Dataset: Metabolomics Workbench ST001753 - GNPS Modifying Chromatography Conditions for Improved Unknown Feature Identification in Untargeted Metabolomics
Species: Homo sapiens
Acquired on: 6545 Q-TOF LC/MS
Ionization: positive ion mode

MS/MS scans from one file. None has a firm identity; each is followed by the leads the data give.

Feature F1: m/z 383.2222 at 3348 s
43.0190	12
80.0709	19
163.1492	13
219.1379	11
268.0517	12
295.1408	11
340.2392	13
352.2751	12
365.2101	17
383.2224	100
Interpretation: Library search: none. Formula: undetermined. Losses from the precursor: H2O to 365.2101. Small ions: 163.1492 C12H19+, 43.0190 C2H3O+.

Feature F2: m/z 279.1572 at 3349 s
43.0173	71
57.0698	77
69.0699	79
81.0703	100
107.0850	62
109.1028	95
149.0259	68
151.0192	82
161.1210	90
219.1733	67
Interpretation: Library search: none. Formula: undetermined. Small ions: 107.0850 C8H11+, 81.0703 C6H9+, 69.0699 C5H9+, 57.0698 C4H9+, 43.0173 C2H3O+.

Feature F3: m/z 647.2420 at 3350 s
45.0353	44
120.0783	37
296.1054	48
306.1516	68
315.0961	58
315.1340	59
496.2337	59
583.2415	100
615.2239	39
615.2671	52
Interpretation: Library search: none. Formula: undetermined.

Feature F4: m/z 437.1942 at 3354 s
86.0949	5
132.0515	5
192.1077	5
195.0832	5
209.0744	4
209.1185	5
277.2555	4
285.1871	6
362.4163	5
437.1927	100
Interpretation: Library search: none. Formula: undetermined.

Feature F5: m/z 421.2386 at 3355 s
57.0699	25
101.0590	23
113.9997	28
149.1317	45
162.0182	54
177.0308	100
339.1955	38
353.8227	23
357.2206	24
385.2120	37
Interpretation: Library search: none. Formula: undetermined. Losses from the precursor: CH2O2 + H2O to 357.2206. Small ions: 57.0699 C4H9+.

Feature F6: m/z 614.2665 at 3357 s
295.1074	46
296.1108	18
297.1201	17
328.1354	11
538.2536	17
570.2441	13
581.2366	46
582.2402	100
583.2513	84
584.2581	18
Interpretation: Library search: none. Formula: undetermined. Losses from the precursor: CH2O to 584.2581, CH4O to 582.2402.

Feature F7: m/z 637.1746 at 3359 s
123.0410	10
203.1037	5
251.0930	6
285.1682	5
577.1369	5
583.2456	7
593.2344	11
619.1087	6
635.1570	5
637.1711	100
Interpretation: Tentative composition C27H34NaO16+.

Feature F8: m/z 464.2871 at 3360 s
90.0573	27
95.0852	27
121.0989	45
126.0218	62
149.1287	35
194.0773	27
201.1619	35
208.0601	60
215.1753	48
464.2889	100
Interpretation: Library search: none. Formula: undetermined. Small ions: 95.0852 C7H11+.

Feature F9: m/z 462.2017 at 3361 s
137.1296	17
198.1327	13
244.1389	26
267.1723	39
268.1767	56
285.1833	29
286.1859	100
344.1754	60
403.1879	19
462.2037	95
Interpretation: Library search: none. Formula: undetermined.

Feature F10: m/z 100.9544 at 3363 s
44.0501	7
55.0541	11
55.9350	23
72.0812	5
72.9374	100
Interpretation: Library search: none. Formula: undetermined.

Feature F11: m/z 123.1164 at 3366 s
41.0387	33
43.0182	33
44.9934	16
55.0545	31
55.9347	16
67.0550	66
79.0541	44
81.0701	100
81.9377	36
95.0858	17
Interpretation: Tentative composition C9H15+. Estimated probability 0.88.
Fragment ions: 41.0387 C3H5+ loss of C6H10 | 55.0545 C4H7+ loss of C5H8 | 67.0550 C5H7+ loss of C4H8 | 79.0541 C6H7+ loss of C3H8 | 81.0701 C6H9+ loss of C3H6 | 95.0858 C7H11+ loss of C2H4

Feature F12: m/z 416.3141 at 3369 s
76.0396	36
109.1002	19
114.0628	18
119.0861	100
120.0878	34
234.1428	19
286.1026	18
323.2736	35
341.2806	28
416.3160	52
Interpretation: Tentative composition C26H42NO3+. Estimated probability 0.79.
Fragment ions: 76.0396 C2H6NO2+ | 109.1002 C8H13+ | 119.0861 C9H11+ | 323.2736 C24H35+ loss of C2H7NO3 | 416.3160 C26H42NO3+ (precursor)

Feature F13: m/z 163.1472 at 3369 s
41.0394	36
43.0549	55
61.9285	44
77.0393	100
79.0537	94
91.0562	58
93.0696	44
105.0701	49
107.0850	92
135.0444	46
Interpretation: Tentative composition C12H19+. This spectrum alone may not be enough to confirm it. Estimated probability 0.76.
Fragment ions: 41.0394 C3H5+ | 43.0549 C3H7+ | 77.0393 C6H5+ loss of C6H14 | 79.0537 C6H7+ loss of C6H12 | 93.0696 C7H9+ loss of C5H10 | 105.0701 C8H9+ loss of C4H10 | 107.0850 C8H11+ loss of C4H8

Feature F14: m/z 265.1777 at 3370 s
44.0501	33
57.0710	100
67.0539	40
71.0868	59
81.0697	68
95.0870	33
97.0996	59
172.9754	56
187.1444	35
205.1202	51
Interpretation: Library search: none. Formula: undetermined. Small ions: 81.0697 C6H9+, 67.0539 C5H7+, 44.0501 C2H6N+.

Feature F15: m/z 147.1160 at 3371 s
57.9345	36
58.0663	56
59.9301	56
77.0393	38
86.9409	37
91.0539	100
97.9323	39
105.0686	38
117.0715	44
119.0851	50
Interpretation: Tentative composition C11H15+. This spectrum alone may not be enough to confirm it. Some main peaks are unassigned, so the spectrum may be mixed.

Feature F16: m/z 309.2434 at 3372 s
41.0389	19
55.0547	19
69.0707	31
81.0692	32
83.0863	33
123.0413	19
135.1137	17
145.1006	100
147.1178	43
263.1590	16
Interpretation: Tentative composition C19H33O3+. Estimated probability 0.81.
Fragment ions: 41.0389 C3H5+ | 55.0547 C4H7+ | 69.0707 C5H9+ | 81.0692 C6H9+ | 83.0863 C6H11+ | 145.1006 C11H13+ | 147.1178 C11H15+

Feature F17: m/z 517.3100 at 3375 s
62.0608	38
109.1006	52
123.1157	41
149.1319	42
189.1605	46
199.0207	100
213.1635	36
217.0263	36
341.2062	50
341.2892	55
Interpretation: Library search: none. Tentative formulas, best first: C29H45N2O4S+ 0.15. Small ions: 149.1319 C11H17+, 109.1006 C8H13+, 62.0608 C2H8NO+.

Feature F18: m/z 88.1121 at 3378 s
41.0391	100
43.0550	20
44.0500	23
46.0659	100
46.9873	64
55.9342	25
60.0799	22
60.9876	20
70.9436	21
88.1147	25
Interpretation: Ion C5H14N+, likely [M+H]+ of C5H13N; structure open. Likely class: Organonitrogen compounds. Estimated probability 0.73.
Fragment ions: 41.0391 C3H5+ loss of C2H9N | 43.0550 C3H7+ loss of C2H7N | 44.0500 C2H6N+ loss of C3H8 | 46.0659 C2H8N+ loss of C3H6 | 60.0799 C3H10N+ loss of C2H4
Chance of each structure for C5H13N [M+H]+: N-ethylpropan-2-amine, CCNC(C)C: 0.06 | N,N-dimethylpropan-1-amine, CCCN(C)C: 0.05 | something else: 0.89

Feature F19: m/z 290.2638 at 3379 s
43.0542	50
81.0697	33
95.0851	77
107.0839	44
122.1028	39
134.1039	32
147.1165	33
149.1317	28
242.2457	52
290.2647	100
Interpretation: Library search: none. Formula: undetermined. Small ions: 81.0697 C6H9+, 43.0542 C3H7+.

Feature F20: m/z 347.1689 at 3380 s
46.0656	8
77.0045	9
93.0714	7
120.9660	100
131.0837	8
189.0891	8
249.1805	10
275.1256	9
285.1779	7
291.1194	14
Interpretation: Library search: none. Formula: undetermined. Small ions: 46.0656 C2H8N+.

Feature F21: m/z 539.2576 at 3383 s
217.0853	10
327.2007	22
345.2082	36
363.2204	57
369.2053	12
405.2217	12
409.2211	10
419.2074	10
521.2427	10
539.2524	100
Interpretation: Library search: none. Formula: undetermined.

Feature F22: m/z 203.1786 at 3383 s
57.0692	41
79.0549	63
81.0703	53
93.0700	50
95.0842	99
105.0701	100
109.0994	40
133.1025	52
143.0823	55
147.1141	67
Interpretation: Composition C15H23+; not identified further.

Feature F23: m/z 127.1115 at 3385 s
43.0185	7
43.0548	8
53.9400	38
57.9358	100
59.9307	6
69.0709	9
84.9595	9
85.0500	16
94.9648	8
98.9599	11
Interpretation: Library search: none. Formula: undetermined. Small ions: 69.0709 C5H9+, 43.0548 C3H7+, 43.0185 C2H3O+.

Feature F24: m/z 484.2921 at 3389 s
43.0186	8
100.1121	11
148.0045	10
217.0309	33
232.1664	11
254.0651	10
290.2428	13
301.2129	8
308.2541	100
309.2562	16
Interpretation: Tentative composition C25H42NO8+.

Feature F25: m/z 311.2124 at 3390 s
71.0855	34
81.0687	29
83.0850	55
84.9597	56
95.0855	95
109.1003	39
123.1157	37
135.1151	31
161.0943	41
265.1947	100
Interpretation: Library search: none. Formula: undetermined. Small ions: 95.0855 C7H11+, 83.0850 C6H11+, 71.0855 C5H11+.

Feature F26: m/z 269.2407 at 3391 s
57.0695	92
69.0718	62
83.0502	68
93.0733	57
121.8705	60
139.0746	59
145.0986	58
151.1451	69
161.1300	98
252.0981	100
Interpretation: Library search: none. Formula: undetermined. Small ions: 57.0695 C4H9+.

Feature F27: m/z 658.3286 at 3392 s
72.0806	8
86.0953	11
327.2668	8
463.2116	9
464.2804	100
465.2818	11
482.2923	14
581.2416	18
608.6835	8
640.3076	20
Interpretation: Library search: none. Formula: undetermined. Losses from the precursor: C6H8O6 to 482.2923. Small ions: 86.0953 C5H12N+, 72.0806 C4H10N+.

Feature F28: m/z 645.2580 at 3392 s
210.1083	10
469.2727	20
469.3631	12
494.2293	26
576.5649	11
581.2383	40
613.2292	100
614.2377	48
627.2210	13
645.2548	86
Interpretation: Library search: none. Formula: undetermined. Losses from the precursor: CH4O to 613.2292, CH2O2 + H2O to 581.2383.

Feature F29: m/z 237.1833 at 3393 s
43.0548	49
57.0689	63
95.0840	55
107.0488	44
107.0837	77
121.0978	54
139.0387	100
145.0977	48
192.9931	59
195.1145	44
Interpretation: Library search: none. Formula: undetermined. Small ions: 57.0689 C4H9+, 43.0548 C3H7+.

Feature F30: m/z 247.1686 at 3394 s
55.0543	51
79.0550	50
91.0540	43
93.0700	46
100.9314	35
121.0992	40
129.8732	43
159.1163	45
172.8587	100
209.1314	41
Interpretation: Tentative composition C16H23O2+. This spectrum alone may not be enough to confirm it. Some main peaks are unassigned, so the spectrum may be mixed.

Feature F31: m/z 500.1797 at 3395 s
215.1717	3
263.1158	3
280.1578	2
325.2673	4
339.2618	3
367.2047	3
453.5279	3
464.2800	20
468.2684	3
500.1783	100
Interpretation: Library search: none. Formula: undetermined.

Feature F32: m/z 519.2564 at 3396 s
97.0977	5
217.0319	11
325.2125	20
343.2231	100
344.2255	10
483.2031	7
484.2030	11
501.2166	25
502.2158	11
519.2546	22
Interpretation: Tentative composition C26H40NaO9+. Estimated probability 0.86.
Fragment ions: 217.0319 C6H10NaO7+ | 325.2125 C20H30NaO2+ | 343.2231 C20H32NaO3+ | 519.2546 C26H40NaO9+ (precursor)

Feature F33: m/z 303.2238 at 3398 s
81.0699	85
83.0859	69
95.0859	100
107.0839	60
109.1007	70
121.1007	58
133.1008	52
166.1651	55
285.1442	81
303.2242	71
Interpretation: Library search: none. Formula: undetermined. Small ions: 95.0859 C7H11+, 83.0859 C6H11+, 81.0699 C6H9+.

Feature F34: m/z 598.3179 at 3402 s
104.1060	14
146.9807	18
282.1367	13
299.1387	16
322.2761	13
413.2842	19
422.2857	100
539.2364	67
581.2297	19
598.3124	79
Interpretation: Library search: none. Formula: undetermined. Losses from the precursor: C6H8O6 to 422.2857. Small ions: 104.1060 C5H14NO+.
